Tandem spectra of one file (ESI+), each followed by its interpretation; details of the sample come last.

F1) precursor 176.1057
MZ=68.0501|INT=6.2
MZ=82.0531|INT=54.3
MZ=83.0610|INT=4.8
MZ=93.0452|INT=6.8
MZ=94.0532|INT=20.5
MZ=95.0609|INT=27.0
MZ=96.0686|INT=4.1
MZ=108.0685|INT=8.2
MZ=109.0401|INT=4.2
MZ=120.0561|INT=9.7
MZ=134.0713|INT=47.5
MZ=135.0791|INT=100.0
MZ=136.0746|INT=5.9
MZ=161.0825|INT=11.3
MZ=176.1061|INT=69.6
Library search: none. No formula scored well. Small ions: 161.0825 C8H9N4+, 134.0713 C7H8N3+, 120.0561 C6H6N3+, 68.0501 C4H6N+. Elutes at 12.6 min.

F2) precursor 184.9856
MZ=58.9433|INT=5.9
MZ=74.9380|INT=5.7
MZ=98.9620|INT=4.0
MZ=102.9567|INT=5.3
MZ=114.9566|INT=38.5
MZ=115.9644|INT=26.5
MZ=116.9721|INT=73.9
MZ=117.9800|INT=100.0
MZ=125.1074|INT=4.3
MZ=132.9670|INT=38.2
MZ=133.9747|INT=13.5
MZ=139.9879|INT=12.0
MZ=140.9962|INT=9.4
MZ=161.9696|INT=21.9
Likely inorganic or metal-containing ion. Estimated probability 0.80. Elutes at 12.7 min.

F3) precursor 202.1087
MZ=73.0290|INT=20.3
MZ=79.0297|INT=7.2 "C4H3N2+"
MZ=93.0452|INT=6.2 "C5H5N2+"
MZ=120.0560|INT=15.8 "C6H6N3+ loss of C4H6N2"
MZ=121.0637|INT=4.9
MZ=130.0867|INT=8.3
MZ=161.0823|INT=100.0 "C8H9N4+ loss of C2H3N"
MZ=179.0925|INT=11.7
MZ=202.1083|INT=33.0 "precursor"
The ion is C10H12N5+. This scan alone may not settle the call. Estimated probability 0.98. Elutes at 12.7 min.

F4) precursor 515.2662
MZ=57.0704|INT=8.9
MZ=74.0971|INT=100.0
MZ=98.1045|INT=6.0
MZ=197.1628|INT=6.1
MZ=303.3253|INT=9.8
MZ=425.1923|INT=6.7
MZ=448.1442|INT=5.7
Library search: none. No formula scored well. Small ions: 74.0971 C4H12N+, 57.0704 C4H9+. Elutes at 12.7 min.

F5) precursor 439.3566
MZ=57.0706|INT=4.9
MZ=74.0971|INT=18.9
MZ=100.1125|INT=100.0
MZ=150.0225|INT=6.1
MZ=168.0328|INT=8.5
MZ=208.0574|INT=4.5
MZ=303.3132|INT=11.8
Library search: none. No formula scored well. Small ions: 100.1125 C6H14N+, 74.0971 C4H12N+. Elutes at 12.7 min.

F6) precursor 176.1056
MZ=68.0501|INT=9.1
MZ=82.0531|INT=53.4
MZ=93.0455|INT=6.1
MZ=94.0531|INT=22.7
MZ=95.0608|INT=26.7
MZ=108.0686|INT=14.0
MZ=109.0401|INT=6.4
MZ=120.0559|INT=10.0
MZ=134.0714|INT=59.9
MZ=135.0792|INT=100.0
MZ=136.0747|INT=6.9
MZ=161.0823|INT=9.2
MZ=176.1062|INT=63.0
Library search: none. No formula scored well. Small ions: 161.0823 C8H9N4+, 134.0714 C7H8N3+, 120.0559 C6H6N3+, 68.0501 C4H6N+. Elutes at 12.7 min.

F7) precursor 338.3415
MZ=55.0549|INT=35.7 "C4H7+"
MZ=57.0706|INT=77.4 "C4H9+"
MZ=67.0550|INT=21.8 "C5H7+"
MZ=69.0705|INT=93.3 "C5H9+"
MZ=71.0863|INT=50.5 "C5H11+"
MZ=81.0706|INT=46.0 "C6H9+"
MZ=83.0861|INT=100.0 "C6H11+"
MZ=85.1017|INT=26.9 "C6H13+"
MZ=86.0605|INT=16.2 "C4H8NO+"
MZ=93.0705|INT=25.5 "C7H9+"
MZ=95.0861|INT=53.0 "C7H11+"
MZ=97.0652|INT=20.1 "C6H9O+"
MZ=97.1016|INT=84.6 "C7H13+"
MZ=100.0760|INT=21.5 "C5H10NO+"
MZ=107.0858|INT=22.5 "C8H11+"
MZ=109.1015|INT=32.5 "C8H13+"
MZ=111.0806|INT=23.4 "C7H11O+"
MZ=111.1174|INT=39.0 "C8H15+"
MZ=114.0918|INT=32.1 "C6H12NO+"
MZ=121.1013|INT=27.2 "C9H13+"
MZ=123.1172|INT=20.9 "C9H15+"
MZ=135.1167|INT=32.2 "C10H15+"
MZ=149.1321|INT=24.0 "C11H17+"
MZ=163.1480|INT=21.6 "C12H19+"
MZ=218.1235|INT=22.8
MZ=303.3034|INT=23.3
MZ=321.3154|INT=16.1 "C22H41O+ loss of NH3"
MZ=338.3409|INT=40.1 "precursor"
Likely formula C22H43NO ([M+H]+, ion C22H44NO+). Likely class: Fatty Acyls. Estimated probability 0.93. Elutes at 12.8 min.

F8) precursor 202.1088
MZ=73.0291|INT=24.5
MZ=79.0298|INT=5.8 "C4H3N2+"
MZ=93.0453|INT=6.7 "C5H5N2+"
MZ=120.0559|INT=14.4 "C6H6N3+ loss of C4H6N2"
MZ=121.0638|INT=5.5
MZ=130.0866|INT=10.1
MZ=134.0715|INT=4.1 "C7H8N3+ loss of C3H4N2"
MZ=161.0823|INT=100.0 "C8H9N4+ loss of C2H3N"
MZ=179.0934|INT=12.2
MZ=202.1084|INT=31.9 "precursor"
The ion is C10H12N5+. This scan alone may not settle the call. Estimated probability 0.97. Elutes at 12.8 min.

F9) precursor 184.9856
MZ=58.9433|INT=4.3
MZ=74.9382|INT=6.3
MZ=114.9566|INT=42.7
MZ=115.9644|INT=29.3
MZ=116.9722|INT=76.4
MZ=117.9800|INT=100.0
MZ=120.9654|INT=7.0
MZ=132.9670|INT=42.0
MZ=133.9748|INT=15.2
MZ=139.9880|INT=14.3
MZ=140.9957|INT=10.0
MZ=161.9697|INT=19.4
Likely inorganic or metal-containing ion. Estimated probability 0.80. Elutes at 12.8 min.

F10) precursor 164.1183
MZ=54.0345|INT=6.0 "C3H4N+"
MZ=55.0378|INT=2.8
MZ=72.9377|INT=3.7
MZ=81.0452|INT=4.1 "C4H5N2+ loss of C5H9N"
MZ=82.0484|INT=3.9
MZ=82.0533|INT=2.7
MZ=82.0657|INT=16.8 "C5H8N+ loss of C4H6N2"
MZ=90.9481|INT=2.4
MZ=113.9642|INT=8.2
MZ=122.0714|INT=5.0 "C6H8N3+ loss of C3H6"
MZ=123.0765|INT=7.5
MZ=123.0918|INT=50.6 "C7H11N2+ loss of C2H3N"
MZ=131.9742|INT=6.8
MZ=136.0861|INT=2.1
MZ=137.0909|INT=3.1
MZ=140.9840|INT=2.9
MZ=164.1183|INT=100.0 "precursor"
Best ion formula, uncertain: C9H14N3+. The call may need more than this one scan. Estimated probability 0.84. Elutes at 12.8 min.

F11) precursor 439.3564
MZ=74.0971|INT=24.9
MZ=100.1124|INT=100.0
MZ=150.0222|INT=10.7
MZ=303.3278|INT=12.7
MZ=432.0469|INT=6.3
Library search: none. No formula scored well. Small ions: 100.1124 C6H14N+, 74.0971 C4H12N+. Elutes at 12.8 min.

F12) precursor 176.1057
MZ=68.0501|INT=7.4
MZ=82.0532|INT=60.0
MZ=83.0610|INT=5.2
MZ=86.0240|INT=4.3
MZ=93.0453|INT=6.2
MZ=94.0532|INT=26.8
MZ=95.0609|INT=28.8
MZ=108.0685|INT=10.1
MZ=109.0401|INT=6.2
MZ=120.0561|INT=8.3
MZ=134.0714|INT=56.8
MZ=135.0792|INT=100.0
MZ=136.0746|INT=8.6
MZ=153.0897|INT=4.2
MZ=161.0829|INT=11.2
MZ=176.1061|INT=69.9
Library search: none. No formula scored well. Small ions: 161.0829 C8H9N4+, 134.0714 C7H8N3+, 120.0561 C6H6N3+, 68.0501 C4H6N+. Elutes at 12.8 min.

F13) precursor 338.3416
MZ=55.0549|INT=32.7 "C4H7+"
MZ=57.0706|INT=71.5 "C4H9+"
MZ=67.0549|INT=22.9 "C5H7+"
MZ=69.0705|INT=97.6 "C5H9+"
MZ=71.0862|INT=56.5 "C5H11+"
MZ=81.0704|INT=43.0 "C6H9+"
MZ=83.0861|INT=100.0 "C6H11+"
MZ=85.1018|INT=26.0 "C6H13+"
MZ=86.0606|INT=12.8 "C4H8NO+"
MZ=93.0704|INT=12.4 "C7H9+"
MZ=95.0859|INT=48.5 "C7H11+"
MZ=97.0651|INT=19.7 "C6H9O+"
MZ=97.1017|INT=80.2 "C7H13+"
MZ=100.0761|INT=28.4 "C5H10NO+"
MZ=107.0860|INT=24.0 "C8H11+"
MZ=109.1013|INT=31.6 "C8H13+"
MZ=111.0805|INT=21.1 "C7H11O+"
MZ=111.1170|INT=31.9 "C8H15+"
MZ=114.0917|INT=29.4 "C6H12NO+"
MZ=121.1017|INT=27.3 "C9H13+"
MZ=123.1174|INT=18.8 "C9H15+"
MZ=125.0964|INT=14.8 "C8H13O+"
MZ=135.1170|INT=35.6 "C10H15+"
MZ=149.1323|INT=27.9 "C11H17+"
MZ=163.1488|INT=11.4 "C12H19+"
MZ=303.3052|INT=28.1 "C22H39+ loss of H2O + NH3"
MZ=321.3149|INT=19.2
MZ=338.3416|INT=40.7 "precursor"
Likely formula C22H43NO ([M+H]+, ion C22H44NO+). Likely class: Fatty Acyls. Estimated probability 0.93. Elutes at 12.9 min.

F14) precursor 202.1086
MZ=73.0290|INT=33.5
MZ=79.0296|INT=7.0 "C4H3N2+"
MZ=93.0450|INT=6.0 "C5H5N2+"
MZ=120.0556|INT=14.7 "C6H6N3+ loss of C4H6N2"
MZ=130.0865|INT=16.9
MZ=161.0822|INT=100.0 "C8H9N4+ loss of C2H3N"
MZ=179.0925|INT=9.6
MZ=202.1081|INT=36.5 "precursor"
The ion is C10H12N5+. This scan alone may not settle the call. Estimated probability 0.97. Elutes at 12.9 min.

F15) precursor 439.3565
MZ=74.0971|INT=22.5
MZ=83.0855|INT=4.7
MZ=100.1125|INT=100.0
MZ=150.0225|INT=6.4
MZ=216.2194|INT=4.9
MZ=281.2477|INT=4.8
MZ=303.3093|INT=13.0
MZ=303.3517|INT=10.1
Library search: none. No formula scored well. Small ions: 100.1125 C6H14N+, 74.0971 C4H12N+. Elutes at 12.9 min.

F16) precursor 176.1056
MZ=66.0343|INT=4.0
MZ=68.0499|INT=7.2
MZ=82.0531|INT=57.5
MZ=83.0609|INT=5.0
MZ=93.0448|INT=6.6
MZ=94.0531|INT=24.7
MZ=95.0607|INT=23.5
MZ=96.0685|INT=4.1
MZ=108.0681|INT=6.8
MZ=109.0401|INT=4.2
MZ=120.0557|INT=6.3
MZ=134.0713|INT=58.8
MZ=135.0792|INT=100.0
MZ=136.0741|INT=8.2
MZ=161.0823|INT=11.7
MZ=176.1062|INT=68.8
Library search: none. No formula scored well. Small ions: 161.0823 C8H9N4+, 134.0713 C7H8N3+, 120.0557 C6H6N3+, 68.0499 C4H6N+. Elutes at 12.9 min.

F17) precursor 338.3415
MZ=55.0549|INT=29.4 "C4H7+"
MZ=57.0706|INT=64.7 "C4H9+"
MZ=67.0549|INT=20.1 "C5H7+"
MZ=69.0705|INT=93.5 "C5H9+"
MZ=71.0861|INT=53.7 "C5H11+"
MZ=81.0705|INT=48.8 "C6H9+"
MZ=83.0861|INT=100.0 "C6H11+"
MZ=85.1017|INT=24.8 "C6H13+"
MZ=86.0603|INT=17.6 "C4H8NO+"
MZ=93.0704|INT=16.9 "C7H9+"
MZ=95.0860|INT=51.7 "C7H11+"
MZ=97.0656|INT=21.3 "C6H9O+"
MZ=97.1017|INT=81.0 "C7H13+"
MZ=100.0762|INT=31.2 "C5H10NO+"
MZ=107.0860|INT=21.6 "C8H11+"
MZ=109.1017|INT=36.2 "C8H13+"
MZ=111.0806|INT=18.1 "C7H11O+"
MZ=111.1173|INT=33.3 "C8H15+"
MZ=114.0916|INT=27.0 "C6H12NO+"
MZ=121.1016|INT=27.8 "C9H13+"
MZ=125.0962|INT=16.2 "C8H13O+"
MZ=128.1074|INT=17.3 "C7H14NO+"
MZ=135.1167|INT=29.3 "C10H15+"
MZ=149.1324|INT=23.7 "C11H17+"
MZ=216.9068|INT=26.6
MZ=303.3042|INT=25.0
MZ=321.3176|INT=21.2
MZ=338.3407|INT=44.2 "precursor"
Likely formula C22H43NO ([M+H]+, ion C22H44NO+). Likely class: Fatty Acyls. Estimated probability 0.94. Elutes at 13.0 min.

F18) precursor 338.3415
MZ=55.0550|INT=39.9 "C4H7+"
MZ=57.0706|INT=77.6 "C4H9+"
MZ=67.0549|INT=22.7 "C5H7+"
MZ=69.0705|INT=98.6 "C5H9+"
MZ=71.0861|INT=50.4 "C5H11+"
MZ=81.0704|INT=48.8 "C6H9+"
MZ=83.0860|INT=100.0 "C6H11+"
MZ=85.1016|INT=23.1 "C6H13+"
MZ=86.0606|INT=17.3 "C4H8NO+"
MZ=93.0702|INT=18.9 "C7H9+"
MZ=95.0860|INT=56.5 "C7H11+"
MZ=97.0652|INT=27.8 "C6H9O+"
MZ=97.1016|INT=89.0 "C7H13+"
MZ=100.0761|INT=36.2 "C5H10NO+"
MZ=107.0859|INT=20.8 "C8H11+"
MZ=109.1015|INT=31.6 "C8H13+"
MZ=111.0809|INT=21.9 "C7H11O+"
MZ=111.1171|INT=39.6 "C8H15+"
MZ=114.0916|INT=25.8 "C6H12NO+"
MZ=121.1014|INT=31.9 "C9H13+"
MZ=123.1173|INT=16.8 "C9H15+"
MZ=125.0963|INT=18.1 "C8H13O+"
MZ=128.1075|INT=15.7 "C7H14NO+"
MZ=135.1171|INT=30.8 "C10H15+"
MZ=149.1326|INT=24.5 "C11H17+"
MZ=303.3054|INT=21.0 "C22H39+ loss of H2O + NH3"
MZ=321.3156|INT=21.3 "C22H41O+ loss of NH3"
MZ=338.3412|INT=46.1 "precursor"
Likely formula C22H43NO ([M+H]+, ion C22H44NO+). Estimated probability 0.94. Elutes at 13.1 min.

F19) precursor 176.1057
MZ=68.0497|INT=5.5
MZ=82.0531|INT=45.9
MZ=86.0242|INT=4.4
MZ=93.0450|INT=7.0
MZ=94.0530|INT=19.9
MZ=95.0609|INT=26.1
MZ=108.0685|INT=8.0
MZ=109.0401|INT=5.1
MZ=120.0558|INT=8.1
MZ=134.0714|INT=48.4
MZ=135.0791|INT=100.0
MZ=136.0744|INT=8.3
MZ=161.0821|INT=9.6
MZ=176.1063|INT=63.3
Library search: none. No formula scored well. Small ions: 134.0714 C7H8N3+, 120.0558 C6H6N3+, 68.0497 C4H6N+. Elutes at 13.1 min.

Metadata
Instrument: Q Exactive HF
Preparation in this study: Culture supernatant extracted by solid phase extraction (PPL); untargeted LC-MS/MS on Q Exactive HF.
Run details: extract: solid phase extraction (PPL); run type: medium control
Study: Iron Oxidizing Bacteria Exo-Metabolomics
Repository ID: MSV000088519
